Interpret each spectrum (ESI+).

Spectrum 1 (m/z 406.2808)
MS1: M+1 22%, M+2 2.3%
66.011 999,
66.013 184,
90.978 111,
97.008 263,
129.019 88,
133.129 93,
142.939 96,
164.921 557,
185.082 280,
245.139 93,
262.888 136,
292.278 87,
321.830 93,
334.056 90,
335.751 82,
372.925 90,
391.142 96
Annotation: Ion formula probably C20H40NO7+. This spectrum alone may not be enough to confirm it. Estimated probability 0.66. Observed at 34.8 min. CE 27.5.
Assigned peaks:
66.011: C4H2O+•
129.019: C5H5O4+
185.082: C9H13O4+
245.139: C12H21O5+ loss of C8H19NO2

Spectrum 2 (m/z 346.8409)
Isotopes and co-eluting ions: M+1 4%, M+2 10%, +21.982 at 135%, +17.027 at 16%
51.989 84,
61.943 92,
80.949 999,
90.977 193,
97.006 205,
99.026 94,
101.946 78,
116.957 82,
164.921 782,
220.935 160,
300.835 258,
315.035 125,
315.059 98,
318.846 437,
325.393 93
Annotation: Reads as inorganic or metal-containing ion. Estimated probability 0.80. Observed at 34.7 min. CE 27.5.

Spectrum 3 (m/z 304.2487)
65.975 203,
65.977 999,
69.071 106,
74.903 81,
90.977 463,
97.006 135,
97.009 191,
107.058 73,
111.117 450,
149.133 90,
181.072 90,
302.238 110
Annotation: Composition C16H34NO4+; not identified further. This scan alone may not settle the call. Much of the strong signal is not assigned to this ion. The spectrum may be mixed. Observed at 34.8 min. CE 27.5.

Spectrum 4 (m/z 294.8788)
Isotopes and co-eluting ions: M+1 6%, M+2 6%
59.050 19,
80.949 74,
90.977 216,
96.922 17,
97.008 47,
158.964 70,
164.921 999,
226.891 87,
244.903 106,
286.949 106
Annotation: Reads as inorganic or metal-containing ion. Estimated probability 0.80. Observed at 34.9 min. CE 27.5.

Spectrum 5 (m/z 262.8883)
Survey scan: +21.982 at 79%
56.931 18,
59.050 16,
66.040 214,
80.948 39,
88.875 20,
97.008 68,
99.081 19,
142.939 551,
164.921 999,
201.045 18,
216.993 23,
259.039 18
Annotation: Reads as inorganic or metal-containing ion. Estimated probability 0.80. Observed at 34.9 min. CE 27.5.

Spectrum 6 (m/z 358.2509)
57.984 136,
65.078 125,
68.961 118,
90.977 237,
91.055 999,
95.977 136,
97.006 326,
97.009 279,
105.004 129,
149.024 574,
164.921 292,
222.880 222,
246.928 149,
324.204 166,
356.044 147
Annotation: By mass alone: 91.055 C7H7+. Often a marker: 91.055 (benzyl or tropylium); isomers are possible. Ranked ion formulas (unconfirmed): C19H37NO3P+ (score 0.36, explains 42%). The spectrum may be mixed. Observed at 34.7 min. CE 27.5.

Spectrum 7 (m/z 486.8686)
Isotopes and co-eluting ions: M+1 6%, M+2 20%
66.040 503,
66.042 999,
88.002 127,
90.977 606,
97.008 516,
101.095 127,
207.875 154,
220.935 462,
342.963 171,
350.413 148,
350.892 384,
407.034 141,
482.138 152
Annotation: Reads as inorganic or metal-containing ion. This scan alone may not settle the call. Estimated probability 0.78. Observed at 34.8 min. CE 27.5.

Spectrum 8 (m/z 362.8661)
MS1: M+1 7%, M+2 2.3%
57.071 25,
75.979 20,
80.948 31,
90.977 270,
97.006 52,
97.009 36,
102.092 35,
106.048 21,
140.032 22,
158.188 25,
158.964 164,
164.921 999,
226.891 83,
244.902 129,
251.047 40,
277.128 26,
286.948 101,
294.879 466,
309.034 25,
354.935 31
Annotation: Reads as inorganic or metal-containing ion. Estimated probability 0.80. Observed at 34.9 min. CE 27.5.

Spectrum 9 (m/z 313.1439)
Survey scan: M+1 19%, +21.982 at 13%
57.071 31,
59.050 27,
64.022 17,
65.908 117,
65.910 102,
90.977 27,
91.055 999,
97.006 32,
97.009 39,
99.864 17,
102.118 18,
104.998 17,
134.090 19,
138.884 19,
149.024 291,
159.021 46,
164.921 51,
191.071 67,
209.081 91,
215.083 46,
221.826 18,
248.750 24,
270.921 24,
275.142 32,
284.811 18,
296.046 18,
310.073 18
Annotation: [M+H]+ of C19H20O4; probably Benzyl butyl phthalate, CCCCOC(=O)c1ccccc1C(=O)OCc1ccccc1 or a near isomer. Likely class: Benzene and substituted derivatives. Estimated probability 0.80. Observed at 34.8 min. CE 27.5.
Assigned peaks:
91.055: C7H7+
149.024: C8H5O3+ loss of C11H16O
191.071: C11H11O3+ loss of C8H10O
209.081: C11H13O4+ loss of C8H8
Possible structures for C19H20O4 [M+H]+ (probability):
Benzyl butyl phthalate, CCCCOC(=O)c1ccccc1C(=O)OCc1ccccc1 80%
none of these 20%

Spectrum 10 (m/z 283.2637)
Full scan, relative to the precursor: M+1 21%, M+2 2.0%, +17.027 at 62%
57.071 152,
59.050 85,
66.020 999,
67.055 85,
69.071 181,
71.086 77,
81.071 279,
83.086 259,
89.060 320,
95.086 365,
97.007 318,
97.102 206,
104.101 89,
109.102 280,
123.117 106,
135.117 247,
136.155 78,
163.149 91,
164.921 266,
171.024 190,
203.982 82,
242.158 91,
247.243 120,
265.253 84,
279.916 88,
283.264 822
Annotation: Ion C18H35O2+, likely [M+H]+ of C18H34O2; structure open. Estimated probability 0.72. Observed at 34.8 min. CE 27.5.
Assigned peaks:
57.071: C4H9+
59.050: C3H7O+
67.055: C5H7+
69.071: C5H9+
71.086: C5H11+
81.071: C6H9+
83.086: C6H11+
95.086: C7H11+ loss of C11H24O2
97.102: C7H13+ loss of C11H22O2
109.102: C8H13+ loss of C10H22O2
123.117: C9H15+ loss of C9H20O2
135.117: C10H15+ loss of C8H20O2
247.243: C18H31+ loss of 2 H2O
265.253: C18H33O+ loss of H2O
283.264: C18H35O2+ (precursor)

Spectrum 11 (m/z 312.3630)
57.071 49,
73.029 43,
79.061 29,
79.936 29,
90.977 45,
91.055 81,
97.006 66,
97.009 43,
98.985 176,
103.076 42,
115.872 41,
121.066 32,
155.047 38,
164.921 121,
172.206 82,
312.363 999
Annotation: Ion formula probably C21H46N+. This spectrum alone may not be enough to confirm it. The spectrum may be mixed. Observed at 34.8 min. CE 27.5.

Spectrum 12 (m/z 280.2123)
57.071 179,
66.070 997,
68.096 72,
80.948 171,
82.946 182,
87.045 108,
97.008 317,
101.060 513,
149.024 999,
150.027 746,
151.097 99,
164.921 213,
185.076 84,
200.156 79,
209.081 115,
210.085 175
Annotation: Ion formula probably C13H30NO5+. The spectrum may be mixed. Observed at 34.7 min. CE 27.5.

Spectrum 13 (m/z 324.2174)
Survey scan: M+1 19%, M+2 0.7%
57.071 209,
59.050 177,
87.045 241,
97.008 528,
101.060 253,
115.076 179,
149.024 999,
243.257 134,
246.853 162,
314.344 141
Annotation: Ion C18H30NO4+, likely [M+NH4]+ of C18H26O4; structure open. Likely class: Benzene and substituted derivatives. Estimated probability 0.71. Observed at 34.8 min. CE 27.5.
Assigned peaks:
57.071: C4H9+
59.050: C3H7O+
87.045: C4H7O2+
101.060: C5H9O2+
115.076: C6H11O2+
149.024: C8H5O3+ loss of C10H25NO
Possible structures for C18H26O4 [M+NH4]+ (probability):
2-O-heptyl 1-O-propyl benzene-1,2-dicarboxylate, CCCCCCCOC(=O)c1ccccc1C(=O)OCCC 16%
CCCOC(=O)c1ccccc1C(=O)OC(C(C)C)C(C)C 6%
4-O-heptyl 1-O-propyl benzene-1,4-dicarboxylate, CCCCCCCOC(=O)c1ccc(C(=O)OCCC)cc1 5%
3-O-heptyl 1-O-propyl benzene-1,3-dicarboxylate, CCCCCCCOC(=O)c1cccc(C(=O)OCCC)c1 3%
none of these 70%

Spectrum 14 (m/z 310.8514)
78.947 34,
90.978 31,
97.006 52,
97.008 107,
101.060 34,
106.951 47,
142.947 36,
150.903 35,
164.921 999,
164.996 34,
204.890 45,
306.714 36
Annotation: Reads as inorganic or metal-containing ion. This scan alone may not settle the call. Estimated probability 0.78. Observed at 34.7 min. CE 27.5.

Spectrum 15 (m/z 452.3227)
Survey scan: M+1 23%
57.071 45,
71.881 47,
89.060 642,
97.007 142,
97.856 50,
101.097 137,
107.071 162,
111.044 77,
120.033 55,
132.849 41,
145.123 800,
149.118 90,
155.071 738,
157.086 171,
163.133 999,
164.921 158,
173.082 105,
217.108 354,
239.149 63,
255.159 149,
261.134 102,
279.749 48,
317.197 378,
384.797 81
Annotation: [M+NH4]+ of C22H42O8; best candidate, uncertain: Bis[2-(2-butoxyethoxy)ethyl] hexandioate, CCCCOCCOCCOC(=O)CCCCC(=O)OCCOCCOCCCC. Estimated probability 0.69. Observed at 34.8 min. CE 27.5.
Assigned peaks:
57.071: C4H9+
89.060: C4H9O2+
101.097: C6H13O+
107.071: C4H11O3+
111.044: C6H7O2+
145.123: C8H17O2+
149.118: C7H17O3+
155.071: C8H11O3+
157.086: C8H13O3+
163.133: C8H19O3+
173.082: C8H13O4+
217.108: C10H17O5+
239.149: C10H23O6+
Possible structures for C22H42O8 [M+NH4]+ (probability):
Bis[2-(2-butoxyethoxy)ethyl] hexandioate, CCCCOCCOCCOC(=O)CCCCC(=O)OCCOCCOCCCC 69%
none of these 31%

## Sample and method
Sample origin: Homo sapiens
MS platform: Thermo Q Exactive Orbitrap
Strain: TERT-hWA
Material: Adipocyte spheroids
Extract: hexane phase
Treatment: adipogenic differentiation cocktail
Method: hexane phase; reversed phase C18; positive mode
Time: day 12
Data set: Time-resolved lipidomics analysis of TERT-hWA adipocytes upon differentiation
